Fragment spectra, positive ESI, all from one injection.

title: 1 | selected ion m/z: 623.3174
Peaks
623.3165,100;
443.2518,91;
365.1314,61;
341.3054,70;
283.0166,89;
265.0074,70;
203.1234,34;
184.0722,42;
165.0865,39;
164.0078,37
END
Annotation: Formula: undetermined. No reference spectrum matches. Eluted at 409 s.

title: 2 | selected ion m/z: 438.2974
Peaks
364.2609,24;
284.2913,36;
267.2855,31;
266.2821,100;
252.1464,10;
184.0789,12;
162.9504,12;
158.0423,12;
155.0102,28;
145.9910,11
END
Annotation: Tentative composition C21H45NO6P+. A better scan would help confirm this. Eluted at 395 s.
Peaks:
- 155.0102: C3H8O5P+
- 266.2821: C18H36N+
- 364.2609: C18H39NO4P+ (loss of C3H6O2)

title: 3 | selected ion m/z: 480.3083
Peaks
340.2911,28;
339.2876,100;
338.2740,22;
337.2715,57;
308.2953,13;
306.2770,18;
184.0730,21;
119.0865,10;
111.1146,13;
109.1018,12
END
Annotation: Tentative composition C23H47NO7P+. Class: Glycerophospholipids. Eluted at 376 s.
Peaks:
- 109.1018: C8H13+
- 306.2770: C20H36NO+
- 308.2953: C20H38NO+
- 337.2715: C21H37O3+
- 339.2876: C21H39O3+

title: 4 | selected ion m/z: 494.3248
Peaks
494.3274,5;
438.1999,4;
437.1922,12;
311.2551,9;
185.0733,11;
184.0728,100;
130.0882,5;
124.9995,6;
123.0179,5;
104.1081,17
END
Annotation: Fragments with one fitting formula: 123.0179 C5H3N2O2+. Formula: undetermined. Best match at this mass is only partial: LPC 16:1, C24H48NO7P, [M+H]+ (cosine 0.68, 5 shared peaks). Eluted at 356 s.

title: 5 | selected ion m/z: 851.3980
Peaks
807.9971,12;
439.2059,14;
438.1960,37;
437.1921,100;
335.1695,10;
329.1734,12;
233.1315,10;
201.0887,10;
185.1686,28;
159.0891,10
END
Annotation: Tentative composition C48H60NaO12+. Another ion of the same compound would help confirm this. Eluted at 323 s.
Peaks:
- 201.0887: C11H14NaO2+
- 233.1315: C18H17+
- 335.1695: C15H27O8+

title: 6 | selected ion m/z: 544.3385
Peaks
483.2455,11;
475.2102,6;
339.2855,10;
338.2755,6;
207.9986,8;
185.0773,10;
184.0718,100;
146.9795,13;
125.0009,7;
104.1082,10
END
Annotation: Tentatively the lipid LPC 20:4 (C28H50NO7P, [M+H]+). Eluted at 360 s.
Peaks:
- 207.9986: C5H7NO6P+

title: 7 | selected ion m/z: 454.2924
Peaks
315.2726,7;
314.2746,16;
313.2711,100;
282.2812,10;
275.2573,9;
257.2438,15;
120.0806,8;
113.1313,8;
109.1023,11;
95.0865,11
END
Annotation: Ion formula C21H45NO7P+; adduct and structure open. A better scan would help confirm this. Eluted at 385 s.
Peaks:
- 113.1313: C8H17+
- 120.0806: C8H10N+
- 275.2573: C16H35O3+
- 313.2711: C19H37O3+

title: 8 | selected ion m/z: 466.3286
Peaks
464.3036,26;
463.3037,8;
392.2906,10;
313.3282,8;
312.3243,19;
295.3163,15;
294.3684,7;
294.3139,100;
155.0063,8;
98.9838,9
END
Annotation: Likely the lipid LPE O-18:1 (C23H48NO6P, [M+H]+). Eluted at 423 s.
Peaks:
- 98.9838: H4O4P+
- 294.3139: C20H40N+
- 312.3243: C20H42NO+
- 392.2906: C20H43NO4P+ (loss of C3H6O2)

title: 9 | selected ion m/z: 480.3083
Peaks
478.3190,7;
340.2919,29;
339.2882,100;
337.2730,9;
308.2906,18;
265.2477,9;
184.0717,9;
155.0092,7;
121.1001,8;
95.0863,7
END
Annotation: Ion formula C23H47NO7P+; adduct and structure open. Class: Glycerophospholipids. A better scan would help confirm this. Eluted at 383 s.
Peaks:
- 95.0863: C7H11+
- 121.1001: C9H13+
- 155.0092: C3H8O5P+
- 337.2730: C21H37O3+
- 339.2882: C21H39O3+

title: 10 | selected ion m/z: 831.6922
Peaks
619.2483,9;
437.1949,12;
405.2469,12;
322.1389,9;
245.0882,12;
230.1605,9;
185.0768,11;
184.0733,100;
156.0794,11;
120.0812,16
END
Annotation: Tentatively the lipid SM 42:0;O4 (C47H97N2O8P, [M+H-H2O]+). A better scan would help confirm this. Eluted at 321 s.
Peaks:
- 120.0812: C8H10N+
- 156.0794: C11H10N+
- 245.0882: C6H18N2O6P+
- 322.1389: C13H25NO6P+
- 405.2469: C19H38N2O5P+

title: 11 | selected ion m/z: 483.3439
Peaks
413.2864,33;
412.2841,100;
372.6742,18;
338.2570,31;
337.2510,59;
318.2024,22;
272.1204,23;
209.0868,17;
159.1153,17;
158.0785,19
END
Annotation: Tentative composition C26H47N2O6+. A better scan would help confirm this. Eluted at 305 s.

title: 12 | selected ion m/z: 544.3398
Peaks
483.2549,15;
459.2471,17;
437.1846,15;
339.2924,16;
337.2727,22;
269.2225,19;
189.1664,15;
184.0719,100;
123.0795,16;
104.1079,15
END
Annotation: C28H51NO7P+; most likely C28H50NO7P as [M+H]+. No structure assigned. A better scan would help confirm this. Eluted at 338 s.
Peaks:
- 123.0795: C8H11O+
- 337.2727: C21H37O3+
- 339.2924: C24H37N+•
- 459.2471: C23H40O7P+ (loss of C5H11N)

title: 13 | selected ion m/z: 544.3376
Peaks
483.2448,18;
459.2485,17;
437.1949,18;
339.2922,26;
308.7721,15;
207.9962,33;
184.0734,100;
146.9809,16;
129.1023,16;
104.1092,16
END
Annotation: Tentative composition C28H51NO7P+. Class: Glycerophospholipids. Eluted at 343 s.
Peaks:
- 339.2922: C24H37N+•
- 459.2485: C23H40O7P+ (loss of C5H11N)

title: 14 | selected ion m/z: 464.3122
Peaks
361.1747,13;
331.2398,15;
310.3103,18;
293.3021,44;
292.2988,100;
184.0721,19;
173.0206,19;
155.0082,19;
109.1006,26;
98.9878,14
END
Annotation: Tentative composition C23H47NO6P+. A better scan would help confirm this. Eluted at 406 s.

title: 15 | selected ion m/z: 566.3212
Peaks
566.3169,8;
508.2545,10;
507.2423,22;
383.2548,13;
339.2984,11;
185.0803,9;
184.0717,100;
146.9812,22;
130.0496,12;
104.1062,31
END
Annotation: Tentative composition C28H50NNaO7P+. Another ion of the same compound would help confirm this. Eluted at 381 s.
Peaks:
- 104.1062: C5H14NO+
- 130.0496: C5H8NO3+
- 146.9812: C2H5NaO4P+
- 185.0803: C9H13O4+
- 566.3169: precursor

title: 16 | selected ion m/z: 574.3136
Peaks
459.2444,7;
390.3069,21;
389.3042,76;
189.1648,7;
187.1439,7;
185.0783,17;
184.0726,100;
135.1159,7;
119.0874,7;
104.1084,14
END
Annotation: Tentatively the lipid LPS 22:4 (C28H48NO9P, [M+H]+). The call may need more than this one scan. Eluted at 395 s.
Peaks:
- 135.1159: C10H15+
- 389.3042: C25H41O3+

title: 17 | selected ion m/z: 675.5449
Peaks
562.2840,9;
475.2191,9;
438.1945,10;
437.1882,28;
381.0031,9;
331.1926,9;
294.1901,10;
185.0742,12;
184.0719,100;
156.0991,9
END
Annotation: Tentatively the lipid SM 32:1;O2 (C37H75N2O6P, [M+H]+). A better scan would help confirm this. Eluted at 339 s.

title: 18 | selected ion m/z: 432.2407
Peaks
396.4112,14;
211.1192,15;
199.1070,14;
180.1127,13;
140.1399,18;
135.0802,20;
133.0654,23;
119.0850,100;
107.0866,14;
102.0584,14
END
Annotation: Fragments with one fitting formula: 119.0850 C9H11+. Formula: undetermined. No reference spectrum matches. Eluted at 342 s.

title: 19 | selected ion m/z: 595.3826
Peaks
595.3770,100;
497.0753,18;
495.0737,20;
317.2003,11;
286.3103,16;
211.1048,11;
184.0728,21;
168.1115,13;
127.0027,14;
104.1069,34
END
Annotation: Fragments with one fitting formula: 127.0027 C5H3O4+, 104.1069 C5H14NO+. Often a marker: 104.1069 (choline); isomers are possible. Formula: undetermined. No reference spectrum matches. Eluted at 418 s.

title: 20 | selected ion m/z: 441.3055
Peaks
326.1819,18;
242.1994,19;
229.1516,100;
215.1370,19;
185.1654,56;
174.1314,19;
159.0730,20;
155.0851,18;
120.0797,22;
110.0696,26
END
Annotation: Fragments with one fitting formula: 155.0851 C12H11+, 120.0797 C8H10N+. Often a marker: 120.0797 (phenylalanine immonium); isomers are possible. Formula: undetermined. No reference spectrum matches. Eluted at 231 s.

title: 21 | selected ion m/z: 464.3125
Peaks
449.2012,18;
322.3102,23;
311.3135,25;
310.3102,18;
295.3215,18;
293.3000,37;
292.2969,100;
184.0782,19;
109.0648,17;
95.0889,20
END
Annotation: Tentative composition C23H47NO6P+. A better scan would help confirm this. Eluted at 392 s.

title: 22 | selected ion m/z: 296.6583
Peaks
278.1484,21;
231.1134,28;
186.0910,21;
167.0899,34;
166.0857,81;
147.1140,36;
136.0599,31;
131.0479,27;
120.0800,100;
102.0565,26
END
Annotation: Formula: undetermined. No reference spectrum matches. Eluted at 108 s.

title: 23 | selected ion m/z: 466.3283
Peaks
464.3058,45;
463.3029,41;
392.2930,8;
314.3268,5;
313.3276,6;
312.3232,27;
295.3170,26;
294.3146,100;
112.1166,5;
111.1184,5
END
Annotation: Likely the lipid LPE O-18:1 (C23H48NO6P, [M+H]+). A better scan would help confirm this. Eluted at 424 s.
Peaks:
- 294.3146: C20H40N+
- 312.3232: C20H42NO+
- 392.2930: C20H43NO4P+ (loss of C3H6O2)

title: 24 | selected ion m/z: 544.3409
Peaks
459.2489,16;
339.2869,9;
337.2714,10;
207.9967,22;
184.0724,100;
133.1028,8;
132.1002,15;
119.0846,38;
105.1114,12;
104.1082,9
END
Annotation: C28H51NO7P+; most likely C28H50NO7P as [M+H]+. No structure assigned. Class: Glycerophospholipids. A better scan would help confirm this. Eluted at 356 s.
Peaks:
- 119.0846: C9H11+
- 337.2714: C21H37O3+
- 339.2869: C21H39O3+
- 459.2489: C23H40O7P+ (loss of C5H11N)

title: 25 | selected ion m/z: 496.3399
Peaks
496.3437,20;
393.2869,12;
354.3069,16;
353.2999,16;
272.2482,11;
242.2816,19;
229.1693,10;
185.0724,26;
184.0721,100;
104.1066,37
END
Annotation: Tentative composition C24H51NO7P+. Eluted at 406 s.
Peaks:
- 104.1066: C5H14NO+
- 242.2816: C16H36N+
- 393.2869: C23H39NO4+•
- 496.3437: precursor

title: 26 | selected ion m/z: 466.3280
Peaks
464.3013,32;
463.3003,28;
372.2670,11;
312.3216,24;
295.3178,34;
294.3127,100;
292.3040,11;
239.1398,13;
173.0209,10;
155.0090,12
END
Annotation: Tentative composition C23H49NO6P+. Class: Glycerophospholipids. Eluted at 419 s.
Peaks:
- 155.0090: C3H8O5P+
- 173.0209: C3H10O6P+
- 239.1398: C10H24O4P+
- 294.3127: C20H40N+
- 372.2670: C20H39NO3P+ (loss of C3H10O3)

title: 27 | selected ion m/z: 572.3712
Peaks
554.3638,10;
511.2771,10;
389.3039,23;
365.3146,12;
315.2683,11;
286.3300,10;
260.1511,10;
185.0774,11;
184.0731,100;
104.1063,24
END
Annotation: C30H55NO7P+; most likely C30H54NO7P as [M+H]+. No structure assigned. A better scan would help confirm this. Eluted at 402 s.
Peaks:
- 104.1063: C5H14NO+
- 315.2683: C22H35O+
- 365.3146: C20H46O3P+
- 389.3039: C25H41O3+

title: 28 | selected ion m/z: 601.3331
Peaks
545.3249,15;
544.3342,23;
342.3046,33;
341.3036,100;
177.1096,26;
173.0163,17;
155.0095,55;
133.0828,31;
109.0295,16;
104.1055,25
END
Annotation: Tentative composition C27H54O12P+. A better scan would help confirm this. Eluted at 404 s.

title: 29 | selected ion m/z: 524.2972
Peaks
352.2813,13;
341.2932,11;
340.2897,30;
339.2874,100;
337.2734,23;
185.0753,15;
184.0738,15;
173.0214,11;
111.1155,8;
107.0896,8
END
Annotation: C24H47NO9P+; most likely C24H46NO9P as [M+H]+. No structure assigned. Class: Glycerophospholipids. Eluted at 340 s.
Peaks:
- 111.1155: C8H15+
- 337.2734: C21H37O3+
- 339.2874: C21H39O3+
- 352.2813: C21H38NO3+

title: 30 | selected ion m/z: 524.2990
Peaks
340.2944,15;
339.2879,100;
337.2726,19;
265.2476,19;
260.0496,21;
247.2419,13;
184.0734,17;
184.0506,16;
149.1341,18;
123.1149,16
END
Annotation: Tentatively the lipid LPS 18:1 (C24H46NO9P, [M+H]+). A better scan would help confirm this. Eluted at 322 s.
Peaks:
- 247.2419: C18H31+
- 337.2726: C21H37O3+
- 339.2879: C21H39O3+

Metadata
Species: Homo sapiens
Acquired on: maXis
Material: cystic fibrosis sputum
Treatment: uncultured sputum
Clinical group: cystic fibrosis
Study: WinCF pH Experiment Dec 2015
